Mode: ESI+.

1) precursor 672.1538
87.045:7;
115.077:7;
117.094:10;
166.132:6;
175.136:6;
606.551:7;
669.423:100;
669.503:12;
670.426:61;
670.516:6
By mass alone: 115.077 C6H11O2+, 87.045 C4H7O2+. Retention time: 10.6 min.

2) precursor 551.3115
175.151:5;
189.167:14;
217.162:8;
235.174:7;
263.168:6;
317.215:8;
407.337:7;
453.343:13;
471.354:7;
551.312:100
Precursor loses SO3 to 471.354. Retention time: 5.7 min.

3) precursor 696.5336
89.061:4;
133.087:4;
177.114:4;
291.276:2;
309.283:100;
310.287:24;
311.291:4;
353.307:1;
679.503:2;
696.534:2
Tentative composition C36H74NO11+. Another ion of the same compound would help confirm this. Much of the strong signal is not assigned to this ion. Retention time: 8.3 min.

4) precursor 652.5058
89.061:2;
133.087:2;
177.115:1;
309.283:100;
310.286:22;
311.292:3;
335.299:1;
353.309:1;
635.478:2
Ion formula C34H70NO10+; adduct and structure open. Much of the strong signal is not assigned to this ion. Retention time: 8.3 min.

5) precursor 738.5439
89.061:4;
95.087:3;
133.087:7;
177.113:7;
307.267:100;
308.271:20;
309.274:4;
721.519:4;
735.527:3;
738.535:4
By mass alone: 133.087 C6H13O3+. Formula candidates: C42H77NO7P+ 0.67; C44H72N3O6+ 0.24. The first would be C42H76NO7P as [M+H]+. Retention time: 7.8 min.

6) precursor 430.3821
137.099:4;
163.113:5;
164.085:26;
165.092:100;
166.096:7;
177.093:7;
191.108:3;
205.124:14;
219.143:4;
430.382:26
Formula candidates: C25H53NO2P+ 0.10. Retention time: 10.3 min.

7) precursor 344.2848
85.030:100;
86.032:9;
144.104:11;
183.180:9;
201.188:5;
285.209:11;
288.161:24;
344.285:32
Precursor loses C3H9N to 285.209. By mass alone: 144.104 C7H14NO2+. Retention time: 5.5 min.

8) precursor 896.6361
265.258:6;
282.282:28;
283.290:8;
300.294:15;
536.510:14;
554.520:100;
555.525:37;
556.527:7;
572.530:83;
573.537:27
Precursor loses C12H20O10 to 572.530. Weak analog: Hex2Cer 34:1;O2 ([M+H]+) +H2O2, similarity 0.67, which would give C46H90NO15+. Retention time: 8.8 min.

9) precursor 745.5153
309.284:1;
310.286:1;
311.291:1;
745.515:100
Tentative composition C40H73O12+. A better scan would help confirm this. Retention time: 8.2 min.

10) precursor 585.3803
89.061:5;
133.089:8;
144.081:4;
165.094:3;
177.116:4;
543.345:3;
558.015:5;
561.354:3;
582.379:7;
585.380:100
By mass alone: 144.081 C10H10N+, 89.061 C4H9O2+. Retention time: 7.3 min.

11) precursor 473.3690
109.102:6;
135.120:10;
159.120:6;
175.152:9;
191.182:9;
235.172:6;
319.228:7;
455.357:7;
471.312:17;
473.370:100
Precursor loses H2O to 455.357. By mass alone: 109.102 C8H13+. Retention time: 5.7 min.

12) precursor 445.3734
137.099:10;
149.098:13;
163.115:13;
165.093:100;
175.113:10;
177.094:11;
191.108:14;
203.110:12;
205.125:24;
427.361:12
Precursor loses H2O to 427.361. Retention time: 8.1 min.

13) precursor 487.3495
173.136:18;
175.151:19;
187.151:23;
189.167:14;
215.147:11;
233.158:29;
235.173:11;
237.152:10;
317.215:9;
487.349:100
No confident match or formula. Retention time: 5.9 min.

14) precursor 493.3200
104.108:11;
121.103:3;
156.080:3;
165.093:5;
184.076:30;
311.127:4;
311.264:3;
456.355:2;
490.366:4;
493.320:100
By mass alone: 121.103 C9H13+, 104.108 C5H14NO+. Retention time: 6.1 min.

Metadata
Species: Homo sapiens
Instrument: maXis
Preparation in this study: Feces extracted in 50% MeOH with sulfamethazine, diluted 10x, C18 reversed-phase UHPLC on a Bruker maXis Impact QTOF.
Extract: 50% methanol
Method: C18 RP-UHPLC, Bruker maXis Impact
Material: feces
Treatment: with buffer
Clinical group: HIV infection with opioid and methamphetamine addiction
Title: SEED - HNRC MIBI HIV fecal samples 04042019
